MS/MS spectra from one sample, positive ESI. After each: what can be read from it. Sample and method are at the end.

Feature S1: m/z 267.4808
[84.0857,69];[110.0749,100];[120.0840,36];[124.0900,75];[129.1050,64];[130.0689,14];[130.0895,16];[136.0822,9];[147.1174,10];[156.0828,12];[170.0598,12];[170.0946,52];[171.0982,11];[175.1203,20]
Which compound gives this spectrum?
No formula scored well. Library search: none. RT 3.7 min.

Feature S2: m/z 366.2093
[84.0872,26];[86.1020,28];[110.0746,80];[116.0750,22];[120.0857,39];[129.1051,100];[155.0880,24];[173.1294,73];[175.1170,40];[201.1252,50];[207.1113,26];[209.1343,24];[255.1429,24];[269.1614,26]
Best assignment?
No formula scored well. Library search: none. RT 3.8 min.

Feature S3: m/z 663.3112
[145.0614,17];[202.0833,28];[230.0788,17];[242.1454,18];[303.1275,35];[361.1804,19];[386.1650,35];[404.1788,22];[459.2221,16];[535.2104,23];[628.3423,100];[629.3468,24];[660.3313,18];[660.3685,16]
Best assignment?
Low-mass fragments fit 145.0614 C5H9N2O3+. No formula scored well. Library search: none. RT 3.8 min.

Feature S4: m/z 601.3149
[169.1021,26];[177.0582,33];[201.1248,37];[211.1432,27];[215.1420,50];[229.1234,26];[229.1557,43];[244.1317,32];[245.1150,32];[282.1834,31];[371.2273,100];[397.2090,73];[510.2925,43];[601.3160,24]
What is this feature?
Low-mass fragments fit 169.1021 C13H13+. No formula scored well. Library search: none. RT 3.8 min.

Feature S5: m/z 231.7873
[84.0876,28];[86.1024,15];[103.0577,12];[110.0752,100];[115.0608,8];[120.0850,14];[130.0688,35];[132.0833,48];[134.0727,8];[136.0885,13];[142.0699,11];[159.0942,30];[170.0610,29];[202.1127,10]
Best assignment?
No formula scored well. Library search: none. RT 3.8 min.

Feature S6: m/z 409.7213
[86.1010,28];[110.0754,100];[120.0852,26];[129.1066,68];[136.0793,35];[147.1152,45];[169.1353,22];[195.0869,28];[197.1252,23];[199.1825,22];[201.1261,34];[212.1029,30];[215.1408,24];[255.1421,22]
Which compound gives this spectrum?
No formula scored well. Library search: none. RT 3.8 min.

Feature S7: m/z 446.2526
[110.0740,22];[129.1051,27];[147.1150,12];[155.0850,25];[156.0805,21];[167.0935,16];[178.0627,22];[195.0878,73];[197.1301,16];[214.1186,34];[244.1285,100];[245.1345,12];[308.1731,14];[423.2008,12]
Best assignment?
Ion formula probably C25H36NO6+. The call may need more than this one scan. RT 3.8 min.

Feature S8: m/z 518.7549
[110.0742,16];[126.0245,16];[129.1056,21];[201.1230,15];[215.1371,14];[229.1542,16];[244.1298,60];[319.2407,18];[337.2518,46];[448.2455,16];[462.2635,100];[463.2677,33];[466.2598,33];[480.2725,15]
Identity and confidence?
No formula scored well. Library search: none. RT 3.9 min.

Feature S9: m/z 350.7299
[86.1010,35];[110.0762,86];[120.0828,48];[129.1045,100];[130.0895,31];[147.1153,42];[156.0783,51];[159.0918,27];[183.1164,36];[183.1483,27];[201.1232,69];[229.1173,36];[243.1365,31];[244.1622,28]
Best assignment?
No formula scored well. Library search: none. RT 3.9 min.

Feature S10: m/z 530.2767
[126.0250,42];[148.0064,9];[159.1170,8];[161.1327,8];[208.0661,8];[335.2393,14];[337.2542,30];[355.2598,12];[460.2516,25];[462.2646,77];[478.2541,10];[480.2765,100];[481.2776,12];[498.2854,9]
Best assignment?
Ion formula probably C26H44NO8S+. RT 4.0 min.

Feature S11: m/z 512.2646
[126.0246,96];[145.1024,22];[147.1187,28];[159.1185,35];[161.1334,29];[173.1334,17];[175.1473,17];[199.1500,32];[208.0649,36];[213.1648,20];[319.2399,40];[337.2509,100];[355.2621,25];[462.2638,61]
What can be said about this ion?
Ion formula probably C26H42NO7S+. This ion alone may not settle the call. RT 4.0 min.

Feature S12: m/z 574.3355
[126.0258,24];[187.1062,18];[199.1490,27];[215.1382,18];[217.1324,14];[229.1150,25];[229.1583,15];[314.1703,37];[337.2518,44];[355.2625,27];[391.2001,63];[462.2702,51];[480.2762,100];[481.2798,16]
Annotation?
Ion formula probably C29H52NO8S+. This scan alone may not settle the call. RT 4.0 min.

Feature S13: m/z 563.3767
[112.0896,8];[131.0710,11] C6H11O3+;[147.0807,8] C10H11O+;[155.0810,8] C7H11N2O2+;[175.1231,10] C11H15N2+;[199.1836,8];[208.0632,9] C13H8N2O+•;[227.1705,13];[228.1812,11];[231.0956,11];[256.1439,8] C15H18N3O+;[284.1386,9] C16H18N3O2+;[288.1346,9] C15H18N3O3+;[563.3781,100] C30H51N4O6+ precursor
What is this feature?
Ion formula C30H51N4O6+; adduct and structure open. This scan alone may not settle the call. RT 4.5 min.

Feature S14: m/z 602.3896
[86.0992,5];[120.0841,6];[159.0979,6];[183.1493,6] C10H19N2O+;[187.1103,6];[199.1814,21] C11H23N2O+;[201.1289,5];[211.1437,8] C11H19N2O2+;[227.1768,29] C12H23N2O2+;[229.1544,8] C11H21N2O3+;[263.1371,100];[264.1408,12];[337.2528,5] C24H33O+;[376.2249,7]
Which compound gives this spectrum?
Likely formula C32H51N5O6 ([M+H]+, ion C32H52N5O6+). RT 4.7 min.
Chance of each structure for C32H51N5O6 [M+H]+: CCC(C)C(N)C(=O)NC(C(=O)NC(C(=O)N1CCCC1C(=O)NC(Cc1ccccc1)C(=O)O)C(C)CC)C(C)CC (in silico): 11%; other: 89%

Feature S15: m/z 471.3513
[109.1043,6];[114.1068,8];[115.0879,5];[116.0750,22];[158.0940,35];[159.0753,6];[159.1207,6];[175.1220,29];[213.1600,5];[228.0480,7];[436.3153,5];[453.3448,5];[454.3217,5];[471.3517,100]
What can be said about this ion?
Mass differences fit H2O to 453.3448. No formula scored well. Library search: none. RT 4.8 min.

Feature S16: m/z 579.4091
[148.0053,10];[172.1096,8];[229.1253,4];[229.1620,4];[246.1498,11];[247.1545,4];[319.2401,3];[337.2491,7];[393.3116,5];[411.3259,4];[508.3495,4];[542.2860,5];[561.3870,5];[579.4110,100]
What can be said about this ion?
No formula scored well. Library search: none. RT 4.9 min.

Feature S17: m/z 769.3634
[180.1023,36] C10H14NO2+;[181.1047,7];[291.1685,5];[303.1698,100] C17H23N2O3+;[304.1720,18];[305.1834,5] C12H25N4O5+;[337.2490,4];[343.1654,5] C19H23N2O4+;[356.1302,10];[462.2684,8];[468.2514,12];[479.2021,14] C23H31N2O9+;[480.2014,4];[644.2824,5] C32H42N3O11+
What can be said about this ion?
Ion formula probably C39H53N4O12+. RT 4.9 min.

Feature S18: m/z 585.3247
[147.1203,7];[167.1075,6] C10H15O2+;[173.1317,14];[189.1719,7];[199.1526,7];[201.1229,6];[355.2629,100] C24H35O2+;[356.2623,22];[357.1757,6] C14H29O10+;[357.2724,6];[373.2735,19] C24H37O3+;[374.2787,7];[429.2106,8] C21H33O9+;[505.3404,10]
What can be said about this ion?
Tentatively Cholic acid glucuronide, CC(CCC(=O)O)C1CCC2C3C(O)CC4CC(OC5OC(C(=O)O)C(O)C(O)C5O)CCC4(C)C3CC(O)C12C or a related isomer (C30H48O11, [M+H]+). Class: Steroids and steroid derivatives. RT 4.9 min.
Chance of each structure for C30H48O11 [M+H]+: hyocholate 6-O-(beta-glucuronate), CC(CCC(=O)O)C1CCC2C3C(O)C(OC4OC(C(=O)O)C(O)C(O)C4O)C4CC(O)CCC4(C)C3CCC12C: 10%; Cholic acid glucuronide, CC(CCC(=O)O)C1CCC2C3C(O)CC4CC(OC5OC(C(=O)O)C(O)C(O)C5O)CCC4(C)C3CC(O)C12C: 8%; other: 82%

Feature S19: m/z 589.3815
[86.1015,10];[136.0799,16];[165.0576,32] C12H7N+•;[182.0839,91] C12H10N2+•;[227.1848,20];[229.1593,14] C16H21O+;[264.1242,18] C14H18NO4+;[319.2403,18];[330.1924,12] C16H28NO6+;[337.2498,100] C19H33N2O3+;[338.2570,30] C19H34N2O3+•;[518.3261,82] C33H44NO4+ loss of H9NO3;[519.3344,24] C30H47O7+ loss of C3H6N2;[536.3265,11]
What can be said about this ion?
Likely Tyr-CA, CC(CCC(=O)NC(Cc1ccc(O)cc1)C(=O)O)C1CCC2C3C(O)CC4CC(O)CCC4(C)C3CC(O)C12C or a close isomer (C33H49NO7, [M+NH4]+). Class: Steroids and steroid derivatives. RT 5.2 min.
Chance of each structure for C33H49NO7 [M+NH4]+: Tyr-CA, CC(CCC(=O)NC(Cc1ccc(O)cc1)C(=O)O)C1CCC2C3C(O)CC4CC(O)CCC4(C)C3CC(O)C12C: 23%; other: 77%

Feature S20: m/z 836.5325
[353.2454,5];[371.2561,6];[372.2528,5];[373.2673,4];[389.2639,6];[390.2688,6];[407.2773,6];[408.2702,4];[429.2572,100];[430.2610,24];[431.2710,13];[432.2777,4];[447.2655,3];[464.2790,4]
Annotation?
Ion formula probably C48H76NaO10+. The selected precursor is its M+1 isotope peak. RT 5.3 min.

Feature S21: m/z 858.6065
[355.2610,20];[357.2740,13];[373.2673,7];[413.3028,8];[414.2986,100];[415.3025,33];[416.3076,6];[432.3067,42];[433.3168,10] C23H45O7+;[447.2515,6];[450.2729,7];[450.3165,37] C33H40N+;[451.3263,13] C23H47O8+;[462.2699,8] C22H40NO9+
Best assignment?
Ion formula probably C50H84NO10+. This ion alone may not settle the call. RT 5.6 min.

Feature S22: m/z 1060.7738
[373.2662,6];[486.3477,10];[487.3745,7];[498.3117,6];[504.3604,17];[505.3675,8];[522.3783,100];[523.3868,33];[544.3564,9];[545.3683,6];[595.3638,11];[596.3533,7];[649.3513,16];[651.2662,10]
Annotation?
Ion formula probably C60H106N3O12+. This ion alone may not settle the call. Some main peaks are unassigned, so the spectrum may be mixed. RT 5.6 min.

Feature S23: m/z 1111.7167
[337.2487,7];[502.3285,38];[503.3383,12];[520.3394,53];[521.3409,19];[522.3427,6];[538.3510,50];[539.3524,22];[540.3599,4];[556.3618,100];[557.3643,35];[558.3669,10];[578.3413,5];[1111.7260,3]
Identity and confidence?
Ion formula C66H99N2O12+; adduct and structure open. Some main peaks are unassigned, so the spectrum may be mixed. RT 5.7 min.

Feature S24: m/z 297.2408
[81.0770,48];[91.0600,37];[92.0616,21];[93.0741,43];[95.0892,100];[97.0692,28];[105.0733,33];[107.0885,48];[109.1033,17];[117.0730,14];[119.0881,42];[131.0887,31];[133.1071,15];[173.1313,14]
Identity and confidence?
Ion formula C18H33O3+; adduct and structure open. Some main peaks are unassigned, so the spectrum may be mixed. RT 5.8 min.

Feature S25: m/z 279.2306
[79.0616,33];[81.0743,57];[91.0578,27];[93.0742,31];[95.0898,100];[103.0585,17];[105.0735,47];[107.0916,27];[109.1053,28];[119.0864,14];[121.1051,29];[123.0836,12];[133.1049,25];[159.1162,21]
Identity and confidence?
Ion formula C18H31O2+; adduct and structure open. Some main peaks are unassigned, so the spectrum may be mixed. RT 5.8 min.

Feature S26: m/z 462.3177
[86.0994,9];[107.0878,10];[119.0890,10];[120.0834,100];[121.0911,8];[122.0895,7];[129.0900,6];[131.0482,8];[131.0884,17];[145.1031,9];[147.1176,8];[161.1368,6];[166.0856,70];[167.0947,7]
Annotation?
Likely formula C27H43NO5 ([M+H]+, ion C27H44NO5+). Some main peaks are unassigned, so the spectrum may be mixed. RT 6.1 min.

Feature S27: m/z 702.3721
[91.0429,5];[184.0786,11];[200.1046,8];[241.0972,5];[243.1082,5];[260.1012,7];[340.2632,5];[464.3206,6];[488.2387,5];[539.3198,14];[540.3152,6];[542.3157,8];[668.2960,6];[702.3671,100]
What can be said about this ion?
No formula scored well. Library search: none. RT 6.3 min.

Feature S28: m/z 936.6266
[184.0745,100] C5H15NO4P+;[185.0786,5];[478.2892,3];[483.2464,7];[484.2607,3];[507.2438,5];[526.3282,3];[542.3205,47];[543.3235,16];[544.3379,79];[545.3416,26];[546.3397,4];[566.3214,27];[567.3226,11]
Annotation?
Ion formula probably C52H91NO11P+. RT 6.3 min.

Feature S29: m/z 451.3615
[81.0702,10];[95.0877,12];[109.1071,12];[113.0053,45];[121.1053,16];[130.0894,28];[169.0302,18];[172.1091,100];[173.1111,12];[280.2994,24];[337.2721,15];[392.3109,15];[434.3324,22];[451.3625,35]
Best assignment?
Ion formula C25H47N4O3+; adduct and structure open. RT 7.1 min.

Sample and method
Source: Mus musculus
Acquired on: maXis 4G
Study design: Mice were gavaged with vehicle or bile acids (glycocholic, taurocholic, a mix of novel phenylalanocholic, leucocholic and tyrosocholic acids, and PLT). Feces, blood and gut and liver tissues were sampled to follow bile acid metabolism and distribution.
Extract: methanol-water (7:3)
Treatment: taurocholic acid gavage
Material: jejunum
Data set: Bile acids gavage experiment
Repository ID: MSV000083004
